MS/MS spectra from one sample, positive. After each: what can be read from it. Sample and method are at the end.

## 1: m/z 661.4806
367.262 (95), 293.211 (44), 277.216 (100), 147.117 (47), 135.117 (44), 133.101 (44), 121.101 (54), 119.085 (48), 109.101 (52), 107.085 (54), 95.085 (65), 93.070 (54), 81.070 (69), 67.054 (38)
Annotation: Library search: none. Candidate ion formulas, none certain: C43H65O5+ 0.63. The first would be C43H64O5 as [M+H]+. Assuming C43H65O5+: fragments: 367.262 C25H35O2+, 293.211 C18H29O3+, 277.216 C18H29O2+, 147.117 C11H15+, 135.117 C10H15+, 133.101 C10H13+, 121.101 C9H13+, 119.085 C9H11+, 109.101 C8H13+, 107.085 C8H11+, 95.085 C7H11+, 93.070 C7H9+, 81.070 C6H9+, 67.054 C5H7+. RT = 467 s

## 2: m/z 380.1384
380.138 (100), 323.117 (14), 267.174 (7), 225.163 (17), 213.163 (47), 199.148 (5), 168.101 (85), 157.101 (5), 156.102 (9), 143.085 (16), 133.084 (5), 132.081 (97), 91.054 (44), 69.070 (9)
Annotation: Likely Benzomalvin B, CN1C(=O)c2ccccc2-n2c(nc3ccccc3c2=O)C1=Cc1ccccc1 or a close isomer (C24H17N3O2, [M+H]+). Class: Pyrimidodiazepines. (p = 0.82). RT = 465 s.
Peak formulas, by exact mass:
380.138: precursor
323.117: C22H15N2O+ loss of C2H3NO
143.085: C11H11+
132.081: C9H10N+
91.054: C7H7+
Chance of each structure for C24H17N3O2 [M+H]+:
Benzomalvin B, CN1C(=O)c2ccccc2-n2c(nc3ccccc3c2=O)C1=Cc1ccccc1 (38%)
none of these (62%)

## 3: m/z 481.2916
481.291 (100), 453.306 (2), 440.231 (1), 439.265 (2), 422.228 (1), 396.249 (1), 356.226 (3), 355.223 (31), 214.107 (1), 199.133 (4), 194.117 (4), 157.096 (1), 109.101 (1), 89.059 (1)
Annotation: Ion C28H42NaO5+, likely [M+Na]+ of C28H42O5; structure open. (p = 0.78). RT = 464 s.
Peak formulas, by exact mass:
481.291: precursor
355.223: C21H32NaO3+
199.133: C11H19O3+
Chance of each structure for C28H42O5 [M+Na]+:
Chaxine B, CC(C)C(C)C=CC(C)C1CCC2C(=CC(=O)OC3(C)CCC(O)CC3=O)C(=O)CCC21C (30%)
CC(C)C(C)C=CC(C)C1CCC2C(=CC(=O)OC3CCC(C)(O)C(=O)C3)C(=O)CCC21C (5%)
none of these (65%)

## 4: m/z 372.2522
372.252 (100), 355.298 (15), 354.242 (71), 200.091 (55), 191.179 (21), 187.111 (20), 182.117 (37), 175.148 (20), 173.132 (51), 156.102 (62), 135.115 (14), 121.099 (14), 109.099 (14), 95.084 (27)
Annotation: Ion C23H34NO3+, likely [M+H]+ of C23H33NO3; structure open. A better scan would help confirm this. (p = 0.80). RT = 469 s.
Peak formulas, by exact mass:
372.252: precursor
354.242: C23H32NO2+ loss of H2O
191.179: C14H23+
187.111: C13H15O+
182.117: C10H16NO2+
175.148: C13H19+
173.132: C13H17+
156.102: C8H14NO2+

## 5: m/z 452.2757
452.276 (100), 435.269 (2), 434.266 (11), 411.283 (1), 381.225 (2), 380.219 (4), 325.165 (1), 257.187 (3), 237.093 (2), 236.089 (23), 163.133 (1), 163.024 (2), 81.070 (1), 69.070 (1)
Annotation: Ion C26H39NNaO4+, likely [M+Na]+ of C26H39NO4; structure open. A better scan would help confirm this. (p = 0.88). RT = 466 s.
Peak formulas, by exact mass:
452.276: precursor
434.266: C26H37NNaO3+ loss of H2O
380.219: C22H31NNaO3+ loss of C4H8O
257.187: C16H26NaO+
236.089: C10H15NNaO4+
163.133: C8H19O3+
69.070: C5H9+

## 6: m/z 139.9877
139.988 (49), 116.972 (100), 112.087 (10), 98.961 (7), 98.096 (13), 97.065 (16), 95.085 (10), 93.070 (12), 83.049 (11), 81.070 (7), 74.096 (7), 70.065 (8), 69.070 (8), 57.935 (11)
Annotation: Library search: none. Formula: undetermined. RT = 462 s

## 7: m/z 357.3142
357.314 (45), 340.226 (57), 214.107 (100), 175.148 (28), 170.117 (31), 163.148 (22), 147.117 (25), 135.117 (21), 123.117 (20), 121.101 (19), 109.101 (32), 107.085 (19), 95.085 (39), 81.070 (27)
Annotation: Ion C25H41O+, likely [M+H]+ of C25H40O; structure open. (p = 0.74). RT = 467 s.
Peak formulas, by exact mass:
357.314: precursor
175.148: C13H19+
163.148: C12H19+
147.117: C11H15+
135.117: C10H15+
123.117: C9H15+
121.101: C9H13+
109.101: C8H13+
107.085: C8H11+
95.085: C7H11+
81.070: C6H9+

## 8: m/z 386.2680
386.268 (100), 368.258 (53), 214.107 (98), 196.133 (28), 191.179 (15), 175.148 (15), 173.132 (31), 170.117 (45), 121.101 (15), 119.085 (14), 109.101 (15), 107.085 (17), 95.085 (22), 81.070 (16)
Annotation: Ion C24H36NO3+, likely [M+H]+ of C24H35NO3; structure open. (p = 0.79). RT = 466 s.
Peak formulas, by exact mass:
386.268: precursor
368.258: C24H34NO2+ loss of H2O
196.133: C11H18NO2+
191.179: C14H23+
175.148: C13H19+
173.132: C13H17+
170.117: C9H16NO2+
121.101: C9H13+
119.085: C9H11+
109.101: C8H13+
107.085: C8H11+
95.085: C7H11+
81.070: C6H9+

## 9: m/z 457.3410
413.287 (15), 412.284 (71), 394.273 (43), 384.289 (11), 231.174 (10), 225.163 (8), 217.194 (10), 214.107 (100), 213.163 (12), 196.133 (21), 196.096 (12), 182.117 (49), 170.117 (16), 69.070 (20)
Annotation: Ion C28H45N2O3+, likely [M+NH4]+ of C28H41NO3; structure open. A better scan would help confirm this. (p = 0.73). RT = 465 s.
Peak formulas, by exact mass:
412.284: C26H38NO3+ loss of C2H7N
394.273: C26H36NO2+ loss of C2H9NO
384.289: C25H38NO2+ loss of C3H7NO
231.174: C16H23O+
225.163: C17H21+
217.194: C16H25+
213.163: C16H21+
196.133: C11H18NO2+
196.096: C10H14NO3+
182.117: C10H16NO2+
170.117: C9H16NO2+
69.070: C5H9+

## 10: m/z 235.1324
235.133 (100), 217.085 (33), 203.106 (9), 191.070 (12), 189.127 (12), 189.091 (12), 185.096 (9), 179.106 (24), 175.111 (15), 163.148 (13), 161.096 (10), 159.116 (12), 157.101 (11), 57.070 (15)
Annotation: Composition C14H19O3+; not identified further. (p = 1.00). RT = 469 s.
Peak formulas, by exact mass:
235.133: precursor
203.106: C13H15O2+ loss of CH4O
191.070: C11H11O3+ loss of C3H8
189.127: C13H17O+ loss of CH2O2
189.091: C12H13O2+ loss of C2H6O
185.096: C13H13O+ loss of CH6O2
179.106: C11H15O2+ loss of C3H4O
175.111: C12H15O+ loss of C2H4O2
163.148: C12H19+ loss of C2O3
161.096: C11H13O+ loss of C3H6O2
159.116: C12H15+ loss of C2H4O3
157.101: C12H13+ loss of C2H6O3
57.070: C4H9+

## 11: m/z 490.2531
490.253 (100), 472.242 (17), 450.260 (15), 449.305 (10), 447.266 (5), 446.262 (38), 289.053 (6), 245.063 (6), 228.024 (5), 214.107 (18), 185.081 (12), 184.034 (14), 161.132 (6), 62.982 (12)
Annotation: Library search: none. Candidate ion formulas, none certain: C21H42NNaO8P+ 0.75. The first would be C21H42NO8P as [M+Na]+. Assuming C21H42NNaO8P+: peaks explained: 472.242 C21H40NNaO7P+, 446.262 C20H42NNaO6P+, 228.024 C3H12NNaO7P+, 214.107 C10H16NO4+, 185.081 C9H13O4+, 161.132 C12H17+. Precursor loses H2O to 472.242. RT = 469 s

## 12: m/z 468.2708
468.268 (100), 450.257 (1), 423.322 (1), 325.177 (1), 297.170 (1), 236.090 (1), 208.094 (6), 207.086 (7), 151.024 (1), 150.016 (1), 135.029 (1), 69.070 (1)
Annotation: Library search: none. Candidate ion formulas, none certain: C21H43NO8P+ 0.84; C26H39NNaO5+ 0.11. The first would be C21H42NO8P as [M+H]+. Assuming C21H43NO8P+: fragment formulas: 325.177 C14H30O6P+, 135.029 C4H7O5+, 69.070 C5H9+. RT = 466 s

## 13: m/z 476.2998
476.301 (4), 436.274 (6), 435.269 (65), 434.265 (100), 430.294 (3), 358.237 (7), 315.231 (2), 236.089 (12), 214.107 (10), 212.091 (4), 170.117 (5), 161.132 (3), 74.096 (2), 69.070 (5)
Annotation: Ion formula probably C27H42NO6+. A better scan would help confirm this. (p = 0.86). RT = 463 s.
Peak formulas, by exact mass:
476.301: precursor
434.265: C25H38O6+•
358.237: C22H32NO3+
214.107: C10H16NO4+
212.091: C10H14NO4+
170.117: C9H16NO2+
69.070: C5H9+

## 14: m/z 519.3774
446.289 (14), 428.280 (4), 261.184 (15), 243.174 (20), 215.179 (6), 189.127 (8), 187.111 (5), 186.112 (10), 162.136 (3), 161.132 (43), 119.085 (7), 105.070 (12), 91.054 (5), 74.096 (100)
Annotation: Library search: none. Candidate ion formulas, none certain: C30H51N2O5+ 0.53. Assuming C30H51N2O5+: main product ions: 446.289 C26H40NO5+, 261.184 C17H25O2+, 243.174 C17H23O+, 215.179 C16H23+, 189.127 C13H17O+, 187.111 C13H15O+, 186.112 C9H16NO3+, 161.132 C12H17+, 119.085 C9H11+, 105.070 C8H9+, 91.054 C7H7+, 74.096 C4H12N+. RT = 461 s

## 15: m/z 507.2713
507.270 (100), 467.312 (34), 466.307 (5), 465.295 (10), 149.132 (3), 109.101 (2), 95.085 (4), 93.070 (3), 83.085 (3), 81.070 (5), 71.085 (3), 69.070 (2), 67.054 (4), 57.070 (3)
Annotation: Ion formula probably C29H40NaO6+. Another ion of the same compound would help confirm this. RT = 468 s

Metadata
Organism: Alternaria
Acquired on: Q Exactive
Sample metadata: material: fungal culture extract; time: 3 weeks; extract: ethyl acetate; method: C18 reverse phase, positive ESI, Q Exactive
Study: Chemical and Genetic Fungal Diversity
MassIVE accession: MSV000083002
